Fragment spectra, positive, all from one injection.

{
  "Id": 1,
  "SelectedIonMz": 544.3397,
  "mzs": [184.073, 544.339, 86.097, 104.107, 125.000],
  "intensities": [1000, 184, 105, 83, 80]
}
Probably LPC 20:4, C28H50NO7P, as [M+H]+. Elutes at 732 s.
Annotated peaks: 86.097 C5H12N+; 104.107 C5H14NO+; 125.000 C2H6O4P+; 184.073 C5H15NO4P+; 544.339 C28H51NO7P+ precursor

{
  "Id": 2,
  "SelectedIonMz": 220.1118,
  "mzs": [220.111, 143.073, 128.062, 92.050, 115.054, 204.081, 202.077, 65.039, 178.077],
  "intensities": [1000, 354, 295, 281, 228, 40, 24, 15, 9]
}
[M+H]+ of C16H13N, probably N-phenyl-2H-naphthalen-1-imine, C1=Cc2ccccc2C(=Nc2ccccc2)C1. Class: Naphthalenes. Elutes at 774 s.
Annotated peaks: 65.039 C5H5+; 92.050 C6H6N+; 115.054 C9H7+; 204.081 C15H10N+; 220.111 C16H14N+ precursor
Ranked candidates for C16H13N [M+H]+: N-phenyl-2H-naphthalen-1-imine, C1=Cc2ccccc2C(=Nc2ccccc2)C1 72%; N-phenyl-1H-naphthalen-2-imine, C1=Cc2ccccc2CC1=Nc1ccccc1 6%; none of these 22%

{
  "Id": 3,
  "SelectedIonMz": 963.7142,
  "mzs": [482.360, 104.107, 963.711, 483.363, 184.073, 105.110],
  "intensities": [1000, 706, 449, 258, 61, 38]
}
Best ion formula, uncertain: C48H105N2O12P2+. Class: Glycerophospholipids. Elutes at 791 s.
Annotated peaks: 104.107 C5H14NO+; 184.073 C5H15NO4P+; 963.711 C48H105N2O12P2+ precursor

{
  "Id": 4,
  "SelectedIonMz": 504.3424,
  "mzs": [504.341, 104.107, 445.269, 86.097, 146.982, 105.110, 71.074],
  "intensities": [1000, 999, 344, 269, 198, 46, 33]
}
Tentatively the lipid LPC O-16:0 (C24H52NO6P, [M+Na]+). Elutes at 794 s.
Annotated peaks: 86.097 C5H12N+; 104.107 C5H14NO+; 146.982 C2H5NaO4P+; 445.269 C21H43NaO6P+; 504.341 C24H52NNaO6P+ precursor

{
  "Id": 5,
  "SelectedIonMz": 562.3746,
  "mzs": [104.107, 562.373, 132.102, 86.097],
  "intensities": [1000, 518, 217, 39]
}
[M+H]+ of C32H51NO7; a weak lead is LDGCC 22:6, CCC=CCC=CCC=CCC=CCC=CCC=CCCC(=O)OCC(O)COC(OCC[N+](C)(C)C)C(=O)[O-] or something close to it. Class: Glycerolipids. Elutes at 805 s.
Annotated peaks: 104.107 C5H14NO+; 132.102 C6H14NO2+; 562.373 C32H52NO7+ precursor
Ranked candidates for C32H51NO7 [M+H]+: LDGCC 22:6, CCC=CCC=CCC=CCC=CCC=CCC=CCCC(=O)OCC(O)COC(OCC[N+](C)(C)C)C(=O)[O-] 67%; CCC=CCC=CCC=CCC=CCC=CCC=CCCC(=O)OC(CO)COC(OCC[N+](C)(C)C)C(=O)[O-] (in silico) 3%; none of these 30%

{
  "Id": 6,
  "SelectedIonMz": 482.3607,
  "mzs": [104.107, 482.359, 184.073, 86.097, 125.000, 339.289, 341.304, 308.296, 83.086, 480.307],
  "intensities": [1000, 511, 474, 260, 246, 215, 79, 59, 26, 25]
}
Probably LPC O-16:0, C24H52NO6P, as [M+H]+. Elutes at 817 s.
Annotated peaks: 86.097 C5H12N+; 104.107 C5H14NO+; 125.000 C2H6O4P+; 184.073 C5H15NO4P+; 339.289 C21H39O3+; 341.304 C21H41O3+; 482.359 C24H53NO6P+ precursor

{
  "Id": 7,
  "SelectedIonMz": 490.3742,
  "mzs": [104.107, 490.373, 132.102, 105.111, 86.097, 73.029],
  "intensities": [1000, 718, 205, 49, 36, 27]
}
[M+H]+ of C26H51NO7; probably LDGCC 16:0, CCCCCCCCCCCCCCCC(=O)OCC(O)COC(OCC[N+](C)(C)C)C(=O)[O-] or a near isomer. Elutes at 853 s.
Annotated peaks: 104.107 C5H14NO+; 132.102 C6H14NO2+; 490.373 C26H52NO7+ precursor
Ranked candidates for C26H51NO7 [M+H]+: LDGCC 16:0, CCCCCCCCCCCCCCCC(=O)OCC(O)COC(OCC[N+](C)(C)C)C(=O)[O-] 84%; none of these 16%

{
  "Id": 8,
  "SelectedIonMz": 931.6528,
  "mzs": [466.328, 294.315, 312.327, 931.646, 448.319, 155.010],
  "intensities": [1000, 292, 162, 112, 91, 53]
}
Best ion formula, uncertain: C46H97N2O12P2+. Elutes at 875 s.
Annotated peaks: 155.010 C3H8O5P+; 294.315 C20H40N+; 312.327 C20H42NO+; 931.646 C46H97N2O12P2+ precursor

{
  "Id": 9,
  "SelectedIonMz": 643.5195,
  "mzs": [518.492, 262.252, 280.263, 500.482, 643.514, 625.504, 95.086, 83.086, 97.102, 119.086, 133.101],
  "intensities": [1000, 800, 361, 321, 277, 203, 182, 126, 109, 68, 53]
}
Likely formula C36H71N2O5P ([M+H]+, ion C36H72N2O5P+). Elutes at 895 s.
Annotated peaks: 83.086 C6H11+; 95.086 C7H11+; 97.102 C7H13+; 119.086 C9H11+; 133.101 C10H13+; 262.252 C18H32N+; 280.263 C18H34NO+; 500.482 C34H62NO+; 518.492 C34H64NO2+; 625.504 C36H70N2O4P+; 643.514 C36H72N2O5P+ precursor
Ranked candidates for C36H71N2O5P [M+H]+: CCCCCCCCCC=CCCC=CC(O)C(COP(=O)(O)CCN)NC(=O)CCCCCCCCCCCCCCC 57%; none of these 43%

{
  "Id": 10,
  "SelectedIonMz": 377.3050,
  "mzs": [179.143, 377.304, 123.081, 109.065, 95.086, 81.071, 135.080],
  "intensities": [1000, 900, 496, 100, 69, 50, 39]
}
Likely formula C24H40O3 ([M+H]+, ion C24H41O3+). Elutes at 923 s.
Annotated peaks: 81.071 C6H9+; 95.086 C7H11+; 109.065 C7H9O+; 123.081 C8H11O+; 179.143 C12H19O+; 377.304 C24H41O3+ precursor
Ranked candidates for C24H40O3 [M+H]+: CCCCCc1oc(C=CCCCCCCCCCCC(=O)O)c(C)c1C (in silico) 14%; none of these 86%

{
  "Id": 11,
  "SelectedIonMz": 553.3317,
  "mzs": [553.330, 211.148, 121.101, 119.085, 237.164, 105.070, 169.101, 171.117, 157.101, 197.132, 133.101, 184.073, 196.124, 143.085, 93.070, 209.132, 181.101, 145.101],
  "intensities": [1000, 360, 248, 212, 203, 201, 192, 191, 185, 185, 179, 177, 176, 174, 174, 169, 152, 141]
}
Ranked ion formulas (unconfirmed): C37H45O4+ 0.50. Top candidate: [M+H]+ of C37H44O4. Assuming C37H45O4+: fragment formulas: 237.164 C18H21+, 211.148 C16H19+, 209.132 C16H17+, 197.132 C15H17+, 181.101 C14H13+, 171.117 C13H15+, 169.101 C13H13+, 157.101 C12H13+, 145.101 C11H13+, 143.085 C11H11+, 133.101 C10H13+, 121.101 C9H13+, 119.085 C9H11+, 105.070 C8H9+, 93.070 C7H9+. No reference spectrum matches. Elutes at 926 s.

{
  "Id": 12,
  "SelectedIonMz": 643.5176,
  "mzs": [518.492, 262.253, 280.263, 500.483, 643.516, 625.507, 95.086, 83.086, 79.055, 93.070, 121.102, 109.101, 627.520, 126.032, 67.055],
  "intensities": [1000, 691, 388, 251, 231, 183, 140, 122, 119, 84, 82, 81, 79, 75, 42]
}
Likely formula C36H71N2O5P ([M+H]+, ion C36H72N2O5P+). Elutes at 954 s.
Annotated peaks: 67.055 C5H7+; 79.055 C6H7+; 83.086 C6H11+; 93.070 C7H9+; 95.086 C7H11+; 109.101 C8H13+; 121.102 C9H13+; 126.032 C2H9NO3P+; 262.253 C18H32N+; 280.263 C18H34NO+; 500.483 C34H62NO+; 518.492 C34H64NO2+; 625.507 C36H70N2O4P+; 643.516 C36H72N2O5P+ precursor
Ranked candidates for C36H71N2O5P [M+H]+: CCCCCCCCCC=CCCC=CC(O)C(COP(=O)(O)CCN)NC(=O)CCCCCCCCCCCCCCC 57%; none of these 43%

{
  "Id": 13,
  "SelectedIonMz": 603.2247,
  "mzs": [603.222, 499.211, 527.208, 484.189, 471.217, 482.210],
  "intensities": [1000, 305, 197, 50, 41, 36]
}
Ranked ion formulas (unconfirmed): C34H35O10+ 0.12. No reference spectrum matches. Elutes at 972 s.

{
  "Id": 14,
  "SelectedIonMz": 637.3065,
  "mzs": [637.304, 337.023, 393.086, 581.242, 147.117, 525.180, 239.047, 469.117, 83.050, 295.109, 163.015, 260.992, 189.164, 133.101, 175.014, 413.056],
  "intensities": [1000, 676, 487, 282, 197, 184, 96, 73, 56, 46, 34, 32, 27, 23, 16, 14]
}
[M+H]+ of C33H50O8P2; best candidate, uncertain: CC(C)(C)c1ccc(OP2(=O)OCC3(CO2)COP(=O)(Oc2ccc(C(C)(C)C)cc2C(C)(C)C)OC3)c(C(C)(C)C)c1. Elutes at 989 s.
Annotated peaks: 83.050 C5H7O+; 147.117 C11H15+; 163.015 C5H8O4P+; 189.164 C14H21+; 239.047 C11H12O4P+; 260.992 C5H11O8P2+; 393.086 C15H23O8P2+; 469.117 C21H27O8P2+; 525.180 C25H35O8P2+; 581.242 C29H43O8P2+; 637.304 C33H51O8P2+ precursor
Ranked candidates for C33H50O8P2 [M+H]+: CC(C)(C)c1ccc(OP2(=O)OCC3(CO2)COP(=O)(Oc2ccc(C(C)(C)C)cc2C(C)(C)C)OC3)c(C(C)(C)C)c1 64%; none of these 36%

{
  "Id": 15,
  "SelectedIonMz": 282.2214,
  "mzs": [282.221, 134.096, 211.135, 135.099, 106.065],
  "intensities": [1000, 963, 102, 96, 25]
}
[M+H]+ of C20H27N; best candidate, uncertain: N-phenyl-4-(2,4,4-trimethylpentan-2-yl)aniline, CC(C)(C)CC(C)(C)c1ccc(Nc2ccccc2)cc1. Class: Benzene and substituted derivatives. Elutes at 993 s.
Annotated peaks: 134.096 C9H12N+; 282.221 C20H28N+ precursor
Ranked candidates for C20H27N [M+H]+: N-phenyl-4-(2,4,4-trimethylpentan-2-yl)aniline, CC(C)(C)CC(C)(C)c1ccc(Nc2ccccc2)cc1 58%; DBDPA, CC(C)(C)c1ccc(Nc2ccc(C(C)(C)C)cc2)cc1 10%; 4-(2-methylheptan-2-yl)-N-phenylaniline, CCCCCC(C)(C)c1ccc(Nc2ccccc2)cc1 6%; none of these 26%

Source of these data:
Species: Orbicella faveolata
Instrument: impact II
Preparation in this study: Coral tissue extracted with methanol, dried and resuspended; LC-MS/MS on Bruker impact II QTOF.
Run details: treatment: amoxicillin; material: coral tissue extract; setting: Sand; time: Summer; health: SCTLD present
Study: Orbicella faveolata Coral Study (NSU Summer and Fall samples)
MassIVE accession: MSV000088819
